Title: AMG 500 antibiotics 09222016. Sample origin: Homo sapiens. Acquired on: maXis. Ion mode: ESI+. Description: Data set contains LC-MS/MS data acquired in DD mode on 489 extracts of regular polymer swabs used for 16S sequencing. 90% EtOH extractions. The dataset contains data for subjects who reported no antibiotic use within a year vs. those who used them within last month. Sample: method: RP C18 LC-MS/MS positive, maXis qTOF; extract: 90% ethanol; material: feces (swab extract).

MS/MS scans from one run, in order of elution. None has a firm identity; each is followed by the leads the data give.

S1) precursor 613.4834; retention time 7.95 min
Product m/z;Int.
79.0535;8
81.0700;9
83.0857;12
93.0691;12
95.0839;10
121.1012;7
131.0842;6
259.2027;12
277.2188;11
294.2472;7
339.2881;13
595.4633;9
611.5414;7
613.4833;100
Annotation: Ion formula probably C39H65O5+.

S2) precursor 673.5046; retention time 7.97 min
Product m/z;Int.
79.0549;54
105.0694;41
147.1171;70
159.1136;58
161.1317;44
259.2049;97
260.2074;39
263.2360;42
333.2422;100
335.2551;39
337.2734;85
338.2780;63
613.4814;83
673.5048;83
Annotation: Ion formula probably C41H69O7+.

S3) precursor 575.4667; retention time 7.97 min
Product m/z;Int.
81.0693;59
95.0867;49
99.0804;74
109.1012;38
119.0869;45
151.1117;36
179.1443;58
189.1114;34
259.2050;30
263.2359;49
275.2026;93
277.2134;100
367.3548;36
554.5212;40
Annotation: Ion formula probably C36H63O5+.

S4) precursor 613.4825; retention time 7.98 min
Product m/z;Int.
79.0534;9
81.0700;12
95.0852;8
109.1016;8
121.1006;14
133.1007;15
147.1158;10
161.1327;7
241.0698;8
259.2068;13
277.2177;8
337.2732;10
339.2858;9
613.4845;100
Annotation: Likely formula C39H64O5 ([M+H]+, ion C39H65O5+).

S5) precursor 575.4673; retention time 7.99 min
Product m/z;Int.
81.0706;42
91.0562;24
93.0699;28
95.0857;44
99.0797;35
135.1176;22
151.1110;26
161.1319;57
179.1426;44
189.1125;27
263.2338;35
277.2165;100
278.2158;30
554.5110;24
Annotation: By mass alone: 161.1319 C12H17+, 95.0857 C7H11+, 93.0699 C7H9+. Formula: undetermined. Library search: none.

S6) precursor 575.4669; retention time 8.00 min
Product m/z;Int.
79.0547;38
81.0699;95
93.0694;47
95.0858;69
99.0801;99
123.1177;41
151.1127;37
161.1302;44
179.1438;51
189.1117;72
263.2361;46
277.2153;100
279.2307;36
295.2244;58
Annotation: By mass alone: 99.0801 C6H11O+, 95.0858 C7H11+, 93.0694 C7H9+, 81.0699 C6H9+, 79.0547 C6H7+. Formula: undetermined. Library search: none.

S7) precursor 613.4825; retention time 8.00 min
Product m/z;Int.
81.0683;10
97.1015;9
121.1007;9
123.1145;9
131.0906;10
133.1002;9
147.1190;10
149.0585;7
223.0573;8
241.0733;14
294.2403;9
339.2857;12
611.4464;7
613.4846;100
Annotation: Ion formula C39H65O5+; adduct and structure open. A better scan would help confirm this.

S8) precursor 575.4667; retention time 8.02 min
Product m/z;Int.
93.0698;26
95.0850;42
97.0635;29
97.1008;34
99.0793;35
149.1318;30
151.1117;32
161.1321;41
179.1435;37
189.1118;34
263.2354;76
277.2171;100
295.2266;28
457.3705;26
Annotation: Ion formula probably C36H63O5+.
Assigned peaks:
  93.0698 = C7H9+
  95.0850 = C7H11+
  97.1008 = C7H13+
  99.0793 = C6H11O+
  149.1318 = C11H17+
  151.1117 = C10H15O+
  161.1321 = C12H17+
  179.1435 = C12H19O+
  189.1118 = C9H17O4+
  263.2354 = C18H31O+
  295.2266 = C18H31O3+

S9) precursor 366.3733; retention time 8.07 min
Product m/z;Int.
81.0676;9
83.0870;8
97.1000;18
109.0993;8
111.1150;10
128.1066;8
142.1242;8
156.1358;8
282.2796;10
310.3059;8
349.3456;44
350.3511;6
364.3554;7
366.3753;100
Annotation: Precursor loses NH3 to 349.3456. By mass alone: 128.1066 C7H14NO+. Formula: undetermined. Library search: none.

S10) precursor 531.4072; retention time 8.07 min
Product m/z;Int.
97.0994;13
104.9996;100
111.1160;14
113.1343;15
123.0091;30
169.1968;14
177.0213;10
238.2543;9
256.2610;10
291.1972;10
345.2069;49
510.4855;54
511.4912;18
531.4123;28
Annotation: Ion formula C30H59O5S+; adduct and structure open. A better scan would help confirm this.

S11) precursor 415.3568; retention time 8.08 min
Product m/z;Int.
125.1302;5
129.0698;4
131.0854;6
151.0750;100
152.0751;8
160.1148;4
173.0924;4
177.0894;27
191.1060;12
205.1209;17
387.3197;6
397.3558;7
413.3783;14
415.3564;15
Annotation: Ion formula probably C28H47O2+. A better scan would help confirm this.
Chance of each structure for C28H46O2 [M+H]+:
  dehydro-gamma-tocopherol, Cc1c(O)cc2c(c1C)OC(C)(CCCC(C)CCCC(C)CCCC(C)C)C=C2: 0.10
  CC(=CCCC1(C)CCc2cc(O)c(C)c(C)c2O1)CCCC(C)CCCC(C)C: 0.08
  CC(=CCCC(C)CCCC1(C)CCc2cc(O)c(C)c(C)c2O1)CCCC(C)C: 0.08
  CC(C)=CCCC(C)CCCC(C)CCCC1(C)CCc2cc(O)c(C)c(C)c2O1: 0.07
  CC(=CCCC(C)CCCC1(C)CCc2c(C)c(O)cc(C)c2O1)CCCC(C)C: 0.05
  other: 0.62
Assigned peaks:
  129.0698 = C10H9+
  131.0854 = C10H11+
  151.0750 = C9H11O2+
  191.1060 = C12H15O2+
  205.1209 = C13H17O2+
  415.3564 = C28H47O2+ (precursor)

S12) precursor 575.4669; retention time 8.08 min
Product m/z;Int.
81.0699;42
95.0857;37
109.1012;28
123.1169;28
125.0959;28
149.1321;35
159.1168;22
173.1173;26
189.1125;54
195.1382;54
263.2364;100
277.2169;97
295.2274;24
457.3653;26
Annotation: Ion formula probably C36H63O5+.
Assigned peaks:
  81.0699 = C6H9+
  95.0857 = C7H11+
  109.1012 = C8H13+
  123.1169 = C9H15+
  125.0959 = C8H13O+
  149.1321 = C11H17+
  159.1168 = C12H15+
  173.1173 = C9H17O3+
  189.1125 = C9H17O4+
  195.1382 = C12H19O2+
  263.2364 = C18H31O+
  295.2274 = C18H31O3+
  457.3653 = C30H49O3+

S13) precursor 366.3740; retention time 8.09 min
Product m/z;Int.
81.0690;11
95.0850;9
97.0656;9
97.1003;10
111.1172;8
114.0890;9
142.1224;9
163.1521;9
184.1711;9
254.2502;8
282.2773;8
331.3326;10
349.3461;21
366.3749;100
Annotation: Precursor loses NH3 to 349.3461. Candidate ion formulas, none certain: C24H48NO+ 0.61. The first would be C24H47NO as [M+H]+. Under C24H48NO+: peaks explained: 349.3461 C24H45O+, 282.2773 C18H36NO+, 142.1224 C8H16NO+, 111.1172 C8H15+, 97.1003 C7H13+, 95.0850 C7H11+, 81.0690 C6H9+. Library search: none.

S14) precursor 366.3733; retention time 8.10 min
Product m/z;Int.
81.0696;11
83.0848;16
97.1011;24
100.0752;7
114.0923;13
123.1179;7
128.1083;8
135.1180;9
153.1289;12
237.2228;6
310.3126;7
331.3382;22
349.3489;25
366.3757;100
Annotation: By mass alone: 97.1011 C7H13+, 83.0848 C6H11+, 81.0696 C6H9+. Formula: undetermined. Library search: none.

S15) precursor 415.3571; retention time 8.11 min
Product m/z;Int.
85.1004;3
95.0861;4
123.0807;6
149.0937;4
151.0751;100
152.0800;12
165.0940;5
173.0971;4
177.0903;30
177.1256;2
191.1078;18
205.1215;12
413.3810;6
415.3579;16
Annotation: Ion formula probably C28H47O2+. Likely class: Prenol lipids.
Chance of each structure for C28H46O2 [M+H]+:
  CC(C)=CCCC(C)CCCC(C)CCCC1(C)CCc2cc(O)c(C)c(C)c2O1: 0.28
  CC(C)=CCCC(C)CCCC(C)CCCC1(C)CCc2c(C)c(O)cc(C)c2O1: 0.13
  other: 0.59
Assigned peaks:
  123.0807 = C8H11O+
  151.0751 = C9H11O2+
  177.0903 = C11H13O2+
  205.1215 = C13H17O2+
  415.3579 = C28H47O2+ (precursor)
